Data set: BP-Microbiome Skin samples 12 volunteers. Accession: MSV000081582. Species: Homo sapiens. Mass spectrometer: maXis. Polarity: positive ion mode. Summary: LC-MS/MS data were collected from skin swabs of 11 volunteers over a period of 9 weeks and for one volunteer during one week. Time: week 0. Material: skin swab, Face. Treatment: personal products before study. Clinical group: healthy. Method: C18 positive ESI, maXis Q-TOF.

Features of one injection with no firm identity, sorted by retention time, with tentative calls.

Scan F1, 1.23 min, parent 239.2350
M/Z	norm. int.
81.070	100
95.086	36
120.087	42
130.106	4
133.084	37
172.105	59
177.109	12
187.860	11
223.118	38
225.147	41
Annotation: Unknown.

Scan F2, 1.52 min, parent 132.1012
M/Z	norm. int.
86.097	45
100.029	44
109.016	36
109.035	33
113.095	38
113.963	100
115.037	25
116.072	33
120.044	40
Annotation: Ion formula probably C6H14NO2+. Some main peaks are unassigned, so the spectrum may be mixed.

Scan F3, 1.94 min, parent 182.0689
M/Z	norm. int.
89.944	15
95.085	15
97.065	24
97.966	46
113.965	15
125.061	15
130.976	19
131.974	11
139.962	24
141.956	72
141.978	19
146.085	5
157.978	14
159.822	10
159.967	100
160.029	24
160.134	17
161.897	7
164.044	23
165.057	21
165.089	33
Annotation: Small ions: 125.061 C7H9O2+.
